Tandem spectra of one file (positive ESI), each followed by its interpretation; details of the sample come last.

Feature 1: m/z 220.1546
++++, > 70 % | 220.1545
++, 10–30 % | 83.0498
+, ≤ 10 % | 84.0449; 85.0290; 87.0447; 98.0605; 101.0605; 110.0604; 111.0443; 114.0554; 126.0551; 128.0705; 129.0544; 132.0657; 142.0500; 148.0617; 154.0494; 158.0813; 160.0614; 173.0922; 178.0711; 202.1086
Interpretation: Best ion formula, uncertain: C10H22NO4+. Elutes at 0.6 min.
Fragment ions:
m/z 220.1545 C10H22NO4+ (precursor)
m/z 158.0813 C7H12NO3+ (C3H10O lost)
m/z 148.0617 C5H10NO4+ (C5H12 lost)
m/z 132.0657 C5H10NO3+ (C5H12O lost)
m/z 114.0554 C5H8NO2+
m/z 111.0443 C6H7O2+
m/z 110.0604 C6H8NO+
m/z 101.0605 C5H9O2+
m/z 98.0605 C5H8NO+
m/z 87.0447 C4H7O2+
m/z 85.0290 C4H5O2+
m/z 84.0449 C4H6NO+
m/z 83.0498 C5H7O+

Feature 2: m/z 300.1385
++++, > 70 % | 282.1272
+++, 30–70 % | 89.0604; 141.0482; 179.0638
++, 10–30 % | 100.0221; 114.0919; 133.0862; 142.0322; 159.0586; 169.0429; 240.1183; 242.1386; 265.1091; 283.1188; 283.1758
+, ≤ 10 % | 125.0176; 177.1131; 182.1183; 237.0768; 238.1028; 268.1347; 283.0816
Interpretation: Precursor loses C2H4O2 to 240.1183. Ranked ion formulas (unconfirmed): C13H22N3O3S+, score 0.68. The first would be C13H21N3O3S as [M+H]+. Assuming C13H22N3O3S+: fragment formulas: 282.1272 C13H20N3O2S+, 240.1183 C11H18N3OS+, 238.1028 C11H16N3OS+, 182.1183 C10H16NO2+, 179.0638 C9H11N2S+, 169.0429 C7H9N2OS+, 159.0586 C6H11N2OS+, 142.0322 C6H8NOS+, 141.0482 C6H9N2S+, 125.0176 C5H5N2S+, 114.0919 C6H12NO+, 100.0221 C4H6NS+. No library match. Elutes at 2.7 min.

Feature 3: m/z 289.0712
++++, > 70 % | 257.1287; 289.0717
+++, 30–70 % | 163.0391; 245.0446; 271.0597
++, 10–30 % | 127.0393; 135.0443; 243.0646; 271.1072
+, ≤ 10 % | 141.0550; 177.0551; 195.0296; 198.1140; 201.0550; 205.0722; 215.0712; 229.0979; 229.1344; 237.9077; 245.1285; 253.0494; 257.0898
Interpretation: Likely formula C15H12O6 ([M+H]+, ion C15H13O6+). Elutes at 2.8 min.
Fragment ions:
m/z 289.0717 C15H13O6+ (precursor)
m/z 271.0597 C15H11O5+ (H2O lost)
m/z 253.0494 C15H9O4+ (2 H2O lost)
m/z 245.0446 C13H9O5+ (C2H4O lost)
m/z 243.0646 C14H11O4+ (CH2O2 lost)
m/z 215.0712 C13H11O3+ (C2H2O3 lost)
m/z 201.0550 C12H9O3+ (C3H4O3 lost)
m/z 195.0296 C9H7O5+ (C6H6O lost)
m/z 177.0551 C10H9O3+
m/z 163.0391 C9H7O3+
m/z 141.0550 C7H9O3+
m/z 135.0443 C8H7O2+
m/z 127.0393 C6H7O3+

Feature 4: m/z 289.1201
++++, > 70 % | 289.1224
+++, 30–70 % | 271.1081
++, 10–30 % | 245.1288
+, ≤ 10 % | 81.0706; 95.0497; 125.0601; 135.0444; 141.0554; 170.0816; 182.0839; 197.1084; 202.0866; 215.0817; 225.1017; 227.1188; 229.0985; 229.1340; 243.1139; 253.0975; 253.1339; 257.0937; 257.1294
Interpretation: Ranked ion formulas (unconfirmed): C15H17N2O4+, score 0.56. The first would be C15H16N2O4 as [M+H]+. Assuming C15H17N2O4+: assigned ions: 271.1081 C15H15N2O3+, 257.0937 C14H13N2O3+, 245.1288 C14H17N2O2+, 243.1139 C14H15N2O2+, 229.0985 C13H13N2O2+, 227.1188 C14H15N2O+, 225.1017 C14H13N2O+, 202.0866 C12H12NO2+, 197.1084 C13H13N2+. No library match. Elutes at 2.9 min.

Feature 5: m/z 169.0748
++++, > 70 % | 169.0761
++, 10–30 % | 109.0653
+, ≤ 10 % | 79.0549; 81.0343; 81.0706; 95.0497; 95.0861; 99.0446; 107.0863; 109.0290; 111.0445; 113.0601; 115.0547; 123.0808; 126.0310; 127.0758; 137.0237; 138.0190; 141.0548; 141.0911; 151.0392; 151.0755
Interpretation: Fragments with one fitting formula: 95.0861 C7H11+, 79.0549 C6H7+. Formula: undetermined. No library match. Elutes at 2.9 min.

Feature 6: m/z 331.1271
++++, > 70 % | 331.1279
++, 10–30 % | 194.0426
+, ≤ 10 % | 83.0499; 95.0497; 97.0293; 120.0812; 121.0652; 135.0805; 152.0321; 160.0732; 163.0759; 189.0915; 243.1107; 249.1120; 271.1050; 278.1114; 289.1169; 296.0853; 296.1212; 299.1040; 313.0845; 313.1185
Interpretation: Best ion formula, uncertain: C15H20N2NaO5+. Elutes at 3.0 min.
Chance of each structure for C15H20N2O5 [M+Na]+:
CC(=O)NC(CCC(=O)O)C(=O)NCCc1ccc(O)cc1 0.14
other 0.86
Fragment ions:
m/z 331.1279 C15H20N2NaO5+ (precursor)
m/z 313.1185 C15H18N2NaO4+ (H2O lost)
m/z 289.1169 C13H18N2NaO4+ (C2H2O lost)
m/z 271.1050 C13H16N2NaO3+ (C2H4O2 lost)
m/z 243.1107 C12H16N2NaO2+ (C3H4O3 lost)
m/z 194.0426 C7H9NNaO4+
m/z 189.0915 C12H13O2+
m/z 163.0759 C10H11O2+
m/z 160.0732 C8H11NNaO+
m/z 152.0321 C5H7NNaO3+
m/z 135.0805 C9H11O+
m/z 121.0652 C8H9O+
m/z 120.0812 C8H10N+
m/z 97.0293 C5H5O2+
m/z 95.0497 C6H7O+
m/z 83.0499 C5H7O+

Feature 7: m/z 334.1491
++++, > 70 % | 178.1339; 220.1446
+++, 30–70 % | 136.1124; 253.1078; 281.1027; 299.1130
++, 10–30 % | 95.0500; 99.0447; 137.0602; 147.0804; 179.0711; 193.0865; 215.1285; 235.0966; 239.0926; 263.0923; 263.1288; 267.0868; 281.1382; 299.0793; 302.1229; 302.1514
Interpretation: Best ion formula, uncertain: C14H24NO8+. Another ion of the same compound would help confirm this. Elutes at 3.0 min.
Fragment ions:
m/z 302.1229 C13H20NO7+ (CH4O lost)
m/z 299.1130 C14H19O7+ (H2O + NH3 lost)
m/z 281.1027 C14H17O6+ (2 H2O + NH3 lost)
m/z 267.0868 C13H15O6+ (CH9NO2 lost)
m/z 263.0923 C14H15O5+ (H9NO3 lost)
m/z 253.1078 C13H17O5+ (CH7NO3 lost)
m/z 239.0926 C12H15O5+ (C2H9NO3 lost)
m/z 235.0966 C13H15O4+ (CH9NO4 lost)
m/z 215.1285 C11H19O4+
m/z 193.0865 C11H13O3+
m/z 179.0711 C10H11O3+
m/z 147.0804 C10H11O+
m/z 137.0602 C8H9O2+
m/z 136.1124 C9H14N+
m/z 99.0447 C5H7O2+
m/z 95.0500 C6H7O+

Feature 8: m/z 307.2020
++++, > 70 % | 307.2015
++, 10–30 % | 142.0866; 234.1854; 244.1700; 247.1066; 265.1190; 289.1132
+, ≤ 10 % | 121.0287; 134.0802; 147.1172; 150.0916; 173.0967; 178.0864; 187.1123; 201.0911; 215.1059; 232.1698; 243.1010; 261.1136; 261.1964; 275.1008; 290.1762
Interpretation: Precursor loses NH3 to 290.1762, CH2O2 to 261.1964, C2H5NO2 to 232.1698. Ranked ion formulas (unconfirmed): C17H27N2O3+, score 0.83. The first would be C17H26N2O3 as [M+H]+. Assuming C17H27N2O3+: peaks explained: 290.1762 C17H24NO3+, 261.1964 C16H25N2O+, 244.1700 C16H22NO+, 234.1854 C15H24NO+, 232.1698 C15H22NO+, 187.1123 C13H15O+, 178.0864 C10H12NO2+, 173.0967 C12H13O+, 150.0916 C9H12NO+, 147.1172 C11H15+, 142.0866 C7H12NO2+, 121.0287 C7H5O2+. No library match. Elutes at 3.2 min.

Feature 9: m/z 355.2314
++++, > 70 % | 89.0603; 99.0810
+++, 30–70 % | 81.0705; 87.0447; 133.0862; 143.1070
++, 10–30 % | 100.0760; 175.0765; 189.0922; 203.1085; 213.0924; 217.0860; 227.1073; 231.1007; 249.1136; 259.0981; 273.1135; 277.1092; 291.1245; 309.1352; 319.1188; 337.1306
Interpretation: Likely formula C16H34O8 ([M+H]+, ion C16H35O8+). Class: Organooxygen compounds. A better scan would help confirm this. Elutes at 3.3 min.
Chance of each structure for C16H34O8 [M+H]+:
CCC(CO)(COCCOCCO)COCCOCCOCCO (in silico) 0.12
other 0.88
Fragment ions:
m/z 189.0922 C12H13O2+
m/z 175.0765 C11H11O2+
m/z 143.1070 C8H15O2+
m/z 133.0862 C6H13O3+
m/z 99.0810 C6H11O+
m/z 89.0603 C4H9O2+
m/z 87.0447 C4H7O2+
m/z 81.0705 C6H9+

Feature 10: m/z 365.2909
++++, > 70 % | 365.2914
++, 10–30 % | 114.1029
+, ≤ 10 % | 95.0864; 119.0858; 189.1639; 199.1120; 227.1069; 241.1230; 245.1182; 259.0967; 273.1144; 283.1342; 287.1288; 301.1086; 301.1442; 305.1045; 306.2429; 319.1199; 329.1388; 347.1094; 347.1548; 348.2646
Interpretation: Precursor loses NH3 to 348.2646. Ranked ion formulas (unconfirmed): C20H37N4O2+, score 0.68. Assuming C20H37N4O2+: main product ions: 348.2646 C20H34N3O2+, 306.2429 C19H32NO2+, 199.1120 C14H15O+, 189.1639 C14H21+, 119.0858 C9H11+, 114.1029 C5H12N3+, 95.0864 C7H11+. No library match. Elutes at 3.4 min.

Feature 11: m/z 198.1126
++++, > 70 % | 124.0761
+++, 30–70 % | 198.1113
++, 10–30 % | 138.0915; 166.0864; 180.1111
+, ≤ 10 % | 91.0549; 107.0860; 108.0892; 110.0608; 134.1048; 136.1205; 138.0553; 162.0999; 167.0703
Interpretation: Likely formula C10H15NO3 ([M+H]+, ion C10H16NO3+). Elutes at 3.6 min.
Fragment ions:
m/z 198.1113 C10H16NO3+ (precursor)
m/z 166.0864 C9H12NO2+ (CH4O lost)
m/z 138.0915 C8H12NO+ (C2H4O2 lost)
m/z 124.0761 C7H10NO+ (C3H6O2 lost)
m/z 91.0549 C7H7+

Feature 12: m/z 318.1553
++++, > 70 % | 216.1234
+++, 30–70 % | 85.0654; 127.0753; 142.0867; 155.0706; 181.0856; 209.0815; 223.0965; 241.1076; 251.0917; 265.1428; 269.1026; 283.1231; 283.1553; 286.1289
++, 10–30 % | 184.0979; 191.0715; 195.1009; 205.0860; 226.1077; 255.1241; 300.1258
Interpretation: Best ion formula, uncertain: C14H24NO7+. Elutes at 3.8 min.
Fragment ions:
m/z 286.1289 C13H20NO6+ (CH4O lost)
m/z 269.1026 C13H17O6+ (CH7NO lost)
m/z 255.1241 C13H19O5+ (CH5NO2 lost)
m/z 251.0917 C13H15O5+ (CH9NO2 lost)
m/z 241.1076 C12H17O5+ (C2H7NO2 lost)
m/z 226.1077 C11H16NO4+ (C3H8O3 lost)
m/z 223.0965 C12H15O4+ (C2H9NO3 lost)
m/z 216.1234 C10H18NO4+
m/z 209.0815 C11H13O4+
m/z 205.0860 C12H13O3+
m/z 191.0715 C11H11O3+
m/z 184.0979 C9H14NO3+
m/z 181.0856 C10H13O3+
m/z 155.0706 C8H11O3+
m/z 142.0867 C7H12NO2+
m/z 127.0753 C7H11O2+
m/z 85.0654 C5H9O+

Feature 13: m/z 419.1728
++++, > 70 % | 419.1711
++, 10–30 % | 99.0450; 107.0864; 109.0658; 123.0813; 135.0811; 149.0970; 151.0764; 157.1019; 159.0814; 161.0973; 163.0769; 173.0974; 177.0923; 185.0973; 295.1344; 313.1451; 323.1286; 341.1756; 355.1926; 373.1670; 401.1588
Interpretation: Best ion formula, uncertain: C22H27O8+. A better scan would help confirm this. Elutes at 4.0 min.
Fragment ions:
m/z 419.1711 C22H27O8+ (precursor)
m/z 401.1588 C22H25O7+ (H2O lost)
m/z 373.1670 C21H25O6+ (CH2O2 lost)
m/z 341.1756 C21H25O4+ (CH2O4 lost)
m/z 323.1286 C20H19O4+ (C2H8O4 lost)
m/z 313.1451 C19H21O4+
m/z 295.1344 C19H19O3+
m/z 185.0973 C13H13O+
m/z 177.0923 C11H13O2+
m/z 173.0974 C12H13O+
m/z 163.0769 C10H11O2+
m/z 161.0973 C11H13O+
m/z 159.0814 C11H11O+
m/z 157.1019 C12H13+
m/z 151.0764 C9H11O2+
m/z 149.0970 C10H13O+
m/z 135.0811 C9H11O+
m/z 123.0813 C8H11O+
m/z 109.0658 C7H9O+
m/z 107.0864 C8H11+
m/z 99.0450 C5H7O2+

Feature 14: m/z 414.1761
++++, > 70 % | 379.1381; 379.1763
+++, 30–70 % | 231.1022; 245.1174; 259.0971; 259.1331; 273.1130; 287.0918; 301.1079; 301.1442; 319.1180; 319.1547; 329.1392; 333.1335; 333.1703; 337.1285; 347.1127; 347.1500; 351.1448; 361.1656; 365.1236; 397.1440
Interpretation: Likely formula C19H24O9 ([M+NH4]+, ion C19H28NO9+). Elutes at 4.0 min.
Fragment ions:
m/z 379.1381 C19H23O8+ (H2O + NH3 lost)
m/z 365.1236 C18H21O8+ (CH7NO lost)
m/z 351.1448 C18H23O7+ (CH5NO2 lost)
m/z 347.1127 C18H19O7+ (CH9NO2 lost)
m/z 337.1285 C17H21O7+ (C2H7NO2 lost)
m/z 333.1335 C18H21O6+ (CH7NO3 lost)
m/z 319.1547 C18H23O5+ (CH5NO4 lost)
m/z 319.1180 C17H19O6+ (C2H9NO3 lost)
m/z 301.1442 C18H21O4+
m/z 301.1079 C17H17O5+
m/z 287.0918 C16H15O5+
m/z 273.1130 C16H17O4+
m/z 259.1331 C16H19O3+
m/z 245.1174 C15H17O3+
m/z 231.1022 C14H15O3+

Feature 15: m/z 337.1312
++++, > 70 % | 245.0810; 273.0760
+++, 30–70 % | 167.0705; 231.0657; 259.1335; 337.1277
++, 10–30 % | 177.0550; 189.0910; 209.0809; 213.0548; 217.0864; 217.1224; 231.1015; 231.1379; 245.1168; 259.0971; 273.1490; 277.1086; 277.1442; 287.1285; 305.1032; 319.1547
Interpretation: Likely formula C17H20O7 ([M+H]+, ion C17H21O7+). Elutes at 4.1 min.
Fragment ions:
m/z 337.1277 C17H21O7+ (precursor)
m/z 305.1032 C16H17O6+ (CH4O lost)
m/z 277.1086 C15H17O5+ (C2H4O2 lost)
m/z 273.0760 C15H13O5+ (C2H8O2 lost)
m/z 259.1335 C16H19O3+ (CH2O4 lost)
m/z 259.0971 C15H15O4+ (C2H6O3 lost)
m/z 245.1168 C15H17O3+ (C2H4O4 lost)
m/z 245.0810 C14H13O4+ (C3H8O3 lost)
m/z 231.1379 C15H19O2+
m/z 231.1015 C14H15O3+
m/z 231.0657 C13H11O4+
m/z 217.1224 C14H17O2+
m/z 217.0864 C13H13O3+
m/z 209.0809 C11H13O4+
m/z 189.0910 C12H13O2+
m/z 177.0550 C10H9O3+
m/z 167.0705 C9H11O3+

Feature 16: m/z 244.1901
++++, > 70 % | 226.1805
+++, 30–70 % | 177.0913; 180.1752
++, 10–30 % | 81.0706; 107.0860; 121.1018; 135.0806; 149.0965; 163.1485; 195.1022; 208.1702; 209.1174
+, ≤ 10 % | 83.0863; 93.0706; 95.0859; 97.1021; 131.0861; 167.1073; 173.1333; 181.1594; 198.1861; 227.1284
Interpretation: [M+H]+ of C13H25NO3; a weak lead is N-Undecanoylglycine, CCCCCCCCCCC(=O)NCC(=O)O or something close to it. Elutes at 4.4 min.
Chance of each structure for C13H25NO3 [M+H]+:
N-Undecanoylglycine, CCCCCCCCCCC(=O)NCC(=O)O 0.08
13-amino-13-oxotridecanoic acid, NC(=O)CCCCCCCCCCCC(=O)O (in silico) 0.07
other 0.85
Fragment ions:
m/z 226.1805 C13H24NO2+ (H2O lost)
m/z 208.1702 C13H22NO+ (2 H2O lost)
m/z 198.1861 C12H24NO+ (CH2O2 lost)
m/z 181.1594 C12H21O+ (CH5NO2 lost)
m/z 180.1752 C12H22N+ (CH2O2 + H2O lost)
m/z 173.1333 C13H17+ (H9NO3 lost)
m/z 167.1073 C10H15O2+ (C3H11NO lost)
m/z 163.1485 C12H19+ (CH7NO3 lost)
m/z 149.0965 C10H13O+ (C3H13NO2 lost)
m/z 131.0861 C10H11+
m/z 121.1018 C9H13+
m/z 107.0860 C8H11+
m/z 97.1021 C7H13+
m/z 95.0859 C7H11+
m/z 93.0706 C7H9+
m/z 83.0863 C6H11+
m/z 81.0706 C6H9+

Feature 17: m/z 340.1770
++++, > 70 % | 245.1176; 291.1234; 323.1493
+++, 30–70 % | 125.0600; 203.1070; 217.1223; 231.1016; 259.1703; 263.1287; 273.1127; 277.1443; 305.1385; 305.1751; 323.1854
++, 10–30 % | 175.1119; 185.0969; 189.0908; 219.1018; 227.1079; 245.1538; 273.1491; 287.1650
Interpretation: Ranked ion formulas (unconfirmed): C17H26NO6+, score 0.66. The first would be C17H22O6 as [M+NH4]+. Assuming C17H26NO6+: main product ions: 323.1493 C17H23O6+, 305.1385 C17H21O5+, 291.1234 C16H19O5+, 277.1443 C16H21O4+, 273.1127 C16H17O4+, 263.1287 C15H19O4+, 245.1538 C16H21O2+, 245.1176 C15H17O3+, 231.1016 C14H15O3+, 227.1079 C15H15O2+, 219.1018 C13H15O3+, 217.1223 C14H17O2+, 203.1070 C13H15O2+, 189.0908 C12H13O2+, 185.0969 C13H13O+, 175.1119 C12H15O+, 125.0600 C7H9O2+. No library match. Elutes at 4.5 min.

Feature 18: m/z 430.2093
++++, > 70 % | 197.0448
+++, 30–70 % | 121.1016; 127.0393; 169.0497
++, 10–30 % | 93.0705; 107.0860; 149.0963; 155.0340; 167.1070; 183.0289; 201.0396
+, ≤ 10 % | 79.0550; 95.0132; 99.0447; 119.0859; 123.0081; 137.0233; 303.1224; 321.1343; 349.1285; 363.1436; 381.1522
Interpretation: Reads as calcium adduct ion (CaC14H36N3O9+). Elutes at 4.9 min.

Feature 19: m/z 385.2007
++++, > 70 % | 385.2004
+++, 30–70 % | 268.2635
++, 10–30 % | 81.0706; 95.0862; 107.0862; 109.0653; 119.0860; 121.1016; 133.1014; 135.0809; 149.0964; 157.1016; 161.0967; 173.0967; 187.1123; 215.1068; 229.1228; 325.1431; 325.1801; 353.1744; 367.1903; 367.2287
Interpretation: Likely formula C23H28O5 ([M+H]+, ion C23H29O5+). Elutes at 5.1 min.
Fragment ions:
m/z 385.2004 C23H29O5+ (precursor)
m/z 367.1903 C23H27O4+ (H2O lost)
m/z 353.1744 C22H25O4+ (CH4O lost)
m/z 325.1801 C21H25O3+ (C2H4O2 lost)
m/z 325.1431 C20H21O4+ (C3H8O lost)
m/z 229.1228 C15H17O2+
m/z 215.1068 C14H15O2+
m/z 187.1123 C13H15O+
m/z 173.0967 C12H13O+
m/z 161.0967 C11H13O+
m/z 157.1016 C12H13+
m/z 149.0964 C10H13O+
m/z 135.0809 C9H11O+
m/z 133.1014 C10H13+
m/z 121.1016 C9H13+
m/z 119.0860 C9H11+
m/z 109.0653 C7H9O+
m/z 107.0862 C8H11+
m/z 95.0862 C7H11+
m/z 81.0706 C6H9+

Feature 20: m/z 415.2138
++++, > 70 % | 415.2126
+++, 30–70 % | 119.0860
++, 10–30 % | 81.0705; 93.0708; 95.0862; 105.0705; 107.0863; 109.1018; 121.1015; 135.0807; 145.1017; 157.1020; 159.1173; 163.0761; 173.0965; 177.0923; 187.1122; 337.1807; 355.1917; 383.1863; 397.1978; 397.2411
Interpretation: Likely Eplerenone, COC(=O)C1CC2=CC(=O)CCC2(C)C23OC2CC2(C)C(CCC24CCC(=O)O4)C13 (C24H30O6, [M+H]+). A better scan would help confirm this. Elutes at 5.2 min.
Chance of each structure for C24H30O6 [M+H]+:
Eplerenone, COC(=O)C1CC2=CC(=O)CCC2(C)C23OC2CC2(C)C(CCC24CCC(=O)O4)C13 0.71
COC(=O)C1CC2=CC(=O)CCC2(C)C2C3OC3C3(C)C(CCC34CCC(=O)O4)C12 0.05
other 0.24
Fragment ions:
m/z 415.2126 C24H31O6+ (precursor)
m/z 383.1863 C23H27O5+ (CH4O lost)
m/z 355.1917 C22H27O4+ (C2H4O2 lost)
m/z 337.1807 C22H25O3+ (C2H6O3 lost)
m/z 187.1122 C13H15O+
m/z 177.0923 C11H13O2+
m/z 173.0965 C12H13O+
m/z 163.0761 C10H11O2+
m/z 159.1173 C12H15+
m/z 157.1020 C12H13+
m/z 145.1017 C11H13+
m/z 135.0807 C9H11O+
m/z 121.1015 C9H13+
m/z 119.0860 C9H11+
m/z 109.1018 C8H13+
m/z 107.0863 C8H11+
m/z 105.0705 C8H9+
m/z 95.0862 C7H11+
m/z 93.0708 C7H9+
m/z 81.0705 C6H9+

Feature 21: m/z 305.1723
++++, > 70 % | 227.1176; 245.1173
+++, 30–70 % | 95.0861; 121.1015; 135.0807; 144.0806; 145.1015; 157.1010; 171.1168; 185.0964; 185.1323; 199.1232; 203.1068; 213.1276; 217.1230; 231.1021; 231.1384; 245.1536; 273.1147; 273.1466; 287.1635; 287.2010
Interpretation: Precursor loses H2O to 287.1635, CH4O to 273.1466, C2H4O2 to 245.1536. Fragments with one fitting formula: 121.1015 C9H13+, 95.0861 C7H11+. Formula: undetermined. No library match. Elutes at 5.3 min.

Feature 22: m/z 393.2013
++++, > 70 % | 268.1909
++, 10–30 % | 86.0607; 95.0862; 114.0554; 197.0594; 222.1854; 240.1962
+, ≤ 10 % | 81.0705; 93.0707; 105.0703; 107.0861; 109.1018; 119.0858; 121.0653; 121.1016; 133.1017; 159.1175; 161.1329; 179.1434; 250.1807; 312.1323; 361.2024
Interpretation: Fragments with one fitting formula: 161.1329 C12H17+, 133.1017 C10H13+, 119.0858 C9H11+, 114.0554 C5H8NO2+, 107.0861 C8H11+, 95.0862 C7H11+, 93.0707 C7H9+, 86.0607 C4H8NO+, 81.0705 C6H9+. Ranked ion formulas (unconfirmed): C20H29N2O6+, score 0.11. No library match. Elutes at 5.3 min.

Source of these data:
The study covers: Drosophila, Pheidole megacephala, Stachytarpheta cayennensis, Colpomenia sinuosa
MS platform: Q Exactive
Run details: extract: methanol (100%); material: seawater dissolved organic matter; latitude and longitude as deposited: 21.63 N, 158.05 W; method: C18 reverse phase, positive mode, Q Exactive
Title: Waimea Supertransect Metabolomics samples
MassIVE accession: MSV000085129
